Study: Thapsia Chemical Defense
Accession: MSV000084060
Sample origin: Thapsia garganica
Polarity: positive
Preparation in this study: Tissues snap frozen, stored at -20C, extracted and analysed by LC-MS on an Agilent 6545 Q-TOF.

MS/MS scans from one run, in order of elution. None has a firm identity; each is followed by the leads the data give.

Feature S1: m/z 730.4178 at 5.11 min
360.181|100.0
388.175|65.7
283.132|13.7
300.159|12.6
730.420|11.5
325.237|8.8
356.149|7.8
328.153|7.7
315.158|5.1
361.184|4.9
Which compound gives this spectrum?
Ranked ion formulas (unconfirmed): C40H60NO11+ 0.16.

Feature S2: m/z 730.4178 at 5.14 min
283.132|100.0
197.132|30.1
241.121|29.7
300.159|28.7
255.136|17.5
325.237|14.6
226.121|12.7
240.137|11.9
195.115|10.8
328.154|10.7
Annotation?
Ranked ion formulas (unconfirmed): C40H60NO11+ 0.15.

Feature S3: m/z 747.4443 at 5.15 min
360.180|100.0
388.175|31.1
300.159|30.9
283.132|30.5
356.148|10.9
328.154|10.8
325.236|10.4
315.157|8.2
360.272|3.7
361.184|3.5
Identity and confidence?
Ranked ion formulas (unconfirmed): C40H63N2O11+ 0.18.

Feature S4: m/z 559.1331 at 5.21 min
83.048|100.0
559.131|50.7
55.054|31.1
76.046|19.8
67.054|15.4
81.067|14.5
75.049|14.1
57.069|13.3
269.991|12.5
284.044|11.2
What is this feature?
Small ions: 67.054 C5H7+, 57.069 C4H9+, 55.054 C4H7+.

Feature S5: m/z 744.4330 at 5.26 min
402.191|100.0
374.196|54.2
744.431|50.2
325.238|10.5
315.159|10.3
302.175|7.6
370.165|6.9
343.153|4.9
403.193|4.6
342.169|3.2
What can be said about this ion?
Ranked ion formulas (unconfirmed): C41H62NO11+ 0.15.

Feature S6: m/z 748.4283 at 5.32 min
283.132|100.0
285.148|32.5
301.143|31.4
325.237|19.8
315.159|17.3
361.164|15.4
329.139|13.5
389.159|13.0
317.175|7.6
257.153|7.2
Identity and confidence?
Ranked ion formulas (unconfirmed): C40H62NO12+ 0.21.

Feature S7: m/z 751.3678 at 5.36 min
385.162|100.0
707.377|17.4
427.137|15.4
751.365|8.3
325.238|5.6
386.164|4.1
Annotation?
Precursor loses CO2 to 707.377. Ranked ion formulas (unconfirmed): C40H56NaO12+ 0.21.

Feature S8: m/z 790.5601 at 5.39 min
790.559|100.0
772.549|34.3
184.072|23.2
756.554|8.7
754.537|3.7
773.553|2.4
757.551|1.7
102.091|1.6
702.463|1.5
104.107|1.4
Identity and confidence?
Tentative composition C42H81NO10P+.
Fragment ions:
- 102.091: C5H12NO+
- 104.107: C5H14NO+
- 184.072: C5H15NO4P+
- 702.463: C37H69NO9P+ (C5H12O lost)
- 754.537: C42H77NO8P+ (2 H2O lost)
- 772.549: C42H79NO9P+ (H2O lost)
- 790.559: C42H81NO10P+ (precursor)

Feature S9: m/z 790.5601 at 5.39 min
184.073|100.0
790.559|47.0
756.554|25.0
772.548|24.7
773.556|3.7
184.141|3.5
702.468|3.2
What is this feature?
Tentative composition C42H81NO10P+.
Fragment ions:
- 184.073: C5H15NO4P+
- 772.548: C42H79NO9P+ (H2O lost)
- 790.559: C42H81NO10P+ (precursor)

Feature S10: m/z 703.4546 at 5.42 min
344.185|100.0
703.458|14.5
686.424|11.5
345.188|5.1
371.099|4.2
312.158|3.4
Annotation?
Precursor loses NH3 to 686.424. Ranked ion formulas (unconfirmed): C39H63N2O9+ 0.20.

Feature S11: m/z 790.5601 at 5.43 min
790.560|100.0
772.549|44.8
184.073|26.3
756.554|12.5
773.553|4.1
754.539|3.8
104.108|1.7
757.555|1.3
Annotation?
Tentative composition C42H81NO10P+.
Fragment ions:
- 184.073: C5H15NO4P+
- 754.539: C42H77NO8P+ (2 H2O lost)
- 772.549: C42H79NO9P+ (H2O lost)
- 790.560: C42H81NO10P+ (precursor)

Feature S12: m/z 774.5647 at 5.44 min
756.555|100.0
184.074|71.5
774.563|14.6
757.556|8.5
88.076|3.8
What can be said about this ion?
Likely formula C42H80NO9P ([M+H]+, ion C42H81NO9P+). Class: Glycerophospholipids.
Fragment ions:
- 184.074: C5H15NO4P+
- 756.555: C42H79NO8P+ (H2O lost)
- 774.563: C42H81NO9P+ (precursor)

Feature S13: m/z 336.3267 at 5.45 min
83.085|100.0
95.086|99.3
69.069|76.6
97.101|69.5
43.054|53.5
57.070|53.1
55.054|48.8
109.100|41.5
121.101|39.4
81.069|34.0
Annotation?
Likely formula C22H41NO ([M+H]+, ion C22H42NO+).
Fragment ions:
- 43.054: C3H7+
- 55.054: C4H7+
- 57.070: C4H9+
- 69.069: C5H9+
- 81.069: C6H9+
- 83.085: C6H11+
- 95.086: C7H11+
- 97.101: C7H13+
- 109.100: C8H13+
- 121.101: C9H13+

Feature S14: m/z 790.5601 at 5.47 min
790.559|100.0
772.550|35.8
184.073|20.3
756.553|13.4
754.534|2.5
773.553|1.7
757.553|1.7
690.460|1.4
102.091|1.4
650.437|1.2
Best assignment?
Tentative composition C42H81NO10P+.
Fragment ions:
- 184.073: C5H15NO4P+
- 754.534: C42H77NO8P+ (2 H2O lost)
- 772.550: C42H79NO9P+ (H2O lost)
- 790.559: C42H81NO10P+ (precursor)

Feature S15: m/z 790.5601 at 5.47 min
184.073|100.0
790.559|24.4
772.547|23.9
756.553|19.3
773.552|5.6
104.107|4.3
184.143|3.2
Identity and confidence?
Tentative composition C42H81NO10P+.
Fragment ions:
- 104.107: C5H14NO+
- 184.073: C5H15NO4P+
- 772.547: C42H79NO9P+ (H2O lost)
- 790.559: C42H81NO10P+ (precursor)

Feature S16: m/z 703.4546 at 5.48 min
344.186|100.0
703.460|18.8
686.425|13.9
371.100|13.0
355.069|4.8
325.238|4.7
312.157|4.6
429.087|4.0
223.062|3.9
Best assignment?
Precursor loses NH3 to 686.425. Ranked ion formulas (unconfirmed): C39H63N2O9+ 0.41.

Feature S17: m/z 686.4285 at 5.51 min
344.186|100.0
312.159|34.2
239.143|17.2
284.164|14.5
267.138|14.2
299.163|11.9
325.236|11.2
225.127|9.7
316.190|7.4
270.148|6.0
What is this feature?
Ranked ion formulas (unconfirmed): C39H60NO9+ 0.11.

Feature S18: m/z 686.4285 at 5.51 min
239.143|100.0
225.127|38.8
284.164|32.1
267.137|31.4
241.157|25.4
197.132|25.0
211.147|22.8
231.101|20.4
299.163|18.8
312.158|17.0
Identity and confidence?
Ranked ion formulas (unconfirmed): C39H60NO9+ 0.11.

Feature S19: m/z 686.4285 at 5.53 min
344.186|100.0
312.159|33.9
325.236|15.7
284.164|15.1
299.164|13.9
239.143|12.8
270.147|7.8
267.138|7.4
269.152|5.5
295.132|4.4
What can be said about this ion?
Ranked ion formulas (unconfirmed): C39H60NO9+ 0.13.

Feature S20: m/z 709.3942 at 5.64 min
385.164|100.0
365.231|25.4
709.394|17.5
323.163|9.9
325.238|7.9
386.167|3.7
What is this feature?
Ranked ion formulas (unconfirmed): C41H57O10+ 0.26.

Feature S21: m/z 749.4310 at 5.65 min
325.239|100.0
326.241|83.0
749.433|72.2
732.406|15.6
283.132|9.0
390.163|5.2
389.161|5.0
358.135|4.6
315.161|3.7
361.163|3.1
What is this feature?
Precursor loses NH3 to 732.406. Ranked ion formulas (unconfirmed): C38H61N4O11+ 0.15.

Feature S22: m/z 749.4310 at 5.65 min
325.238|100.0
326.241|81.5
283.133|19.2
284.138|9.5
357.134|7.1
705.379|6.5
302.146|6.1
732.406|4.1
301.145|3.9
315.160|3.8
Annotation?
No annotation.

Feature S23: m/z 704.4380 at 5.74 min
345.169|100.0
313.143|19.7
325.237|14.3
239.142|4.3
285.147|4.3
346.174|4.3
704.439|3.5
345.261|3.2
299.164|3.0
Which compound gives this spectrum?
Ranked ion formulas (unconfirmed): C39H62NO10+ 0.19.

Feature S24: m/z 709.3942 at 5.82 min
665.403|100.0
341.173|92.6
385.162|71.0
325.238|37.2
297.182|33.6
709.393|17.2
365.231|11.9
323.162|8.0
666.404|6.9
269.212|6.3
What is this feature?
Precursor loses CO2 to 665.403. Ranked ion formulas (unconfirmed): C41H57O10+ 0.33.

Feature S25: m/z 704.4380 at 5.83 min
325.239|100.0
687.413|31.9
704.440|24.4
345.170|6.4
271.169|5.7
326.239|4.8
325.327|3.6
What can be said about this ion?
Precursor loses NH3 to 687.413.

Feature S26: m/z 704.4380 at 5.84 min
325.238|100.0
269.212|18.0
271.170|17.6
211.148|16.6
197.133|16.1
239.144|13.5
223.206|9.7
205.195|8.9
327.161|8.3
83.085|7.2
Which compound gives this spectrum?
Small ions: 83.085 C6H11+. Ranked ion formulas (unconfirmed): C39H62NO10+ 0.19.

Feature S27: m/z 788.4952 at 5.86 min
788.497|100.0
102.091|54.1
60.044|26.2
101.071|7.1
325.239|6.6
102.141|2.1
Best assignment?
Small ions: 101.071 C4H9N2O+, 60.044 C2H6NO+.

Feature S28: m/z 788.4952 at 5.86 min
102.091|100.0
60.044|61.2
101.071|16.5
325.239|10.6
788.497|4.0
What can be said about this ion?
Small ions: 101.071 C4H9N2O+, 60.044 C2H6NO+.

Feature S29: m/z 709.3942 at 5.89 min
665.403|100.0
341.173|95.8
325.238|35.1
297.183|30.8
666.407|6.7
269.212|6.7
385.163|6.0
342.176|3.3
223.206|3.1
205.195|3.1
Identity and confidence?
Precursor loses CO2 to 665.403. Ranked ion formulas (unconfirmed): C41H57O10+ 0.24.

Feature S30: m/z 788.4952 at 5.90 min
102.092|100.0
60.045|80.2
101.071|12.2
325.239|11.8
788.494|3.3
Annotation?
Small ions: 102.092 C5H12NO+, 101.071 C4H9N2O+, 60.045 C2H6NO+.

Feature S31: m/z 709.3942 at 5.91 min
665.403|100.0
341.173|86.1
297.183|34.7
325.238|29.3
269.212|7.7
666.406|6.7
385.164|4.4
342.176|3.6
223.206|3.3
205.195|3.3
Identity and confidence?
Precursor loses CO2 to 665.403. Ranked ion formulas (unconfirmed): C41H57O10+ 0.28.

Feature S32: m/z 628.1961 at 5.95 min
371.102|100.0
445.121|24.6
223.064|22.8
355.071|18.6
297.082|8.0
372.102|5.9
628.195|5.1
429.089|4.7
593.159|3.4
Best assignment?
Reads as siloxane background ion.

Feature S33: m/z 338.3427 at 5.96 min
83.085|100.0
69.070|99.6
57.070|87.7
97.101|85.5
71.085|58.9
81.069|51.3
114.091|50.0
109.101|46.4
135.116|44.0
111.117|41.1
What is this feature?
Likely formula C22H43NO ([M+H]+, ion C22H44NO+). Class: Fatty Acyls.
Fragment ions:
- 57.070: C4H9+
- 69.070: C5H9+
- 71.085: C5H11+
- 81.069: C6H9+
- 83.085: C6H11+
- 97.101: C7H13+
- 109.101: C8H13+
- 111.117: C8H15+
- 114.091: C6H12NO+
- 135.116: C10H15+

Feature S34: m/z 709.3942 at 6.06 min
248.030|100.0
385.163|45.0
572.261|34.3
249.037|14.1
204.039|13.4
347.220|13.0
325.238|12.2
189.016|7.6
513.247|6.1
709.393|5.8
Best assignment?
Tentative composition C39H58NaO10+.
Fragment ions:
- 189.016: C8H6NaO4+
- 325.238: C19H33O4+
- 709.393: C39H58NaO10+ (precursor)
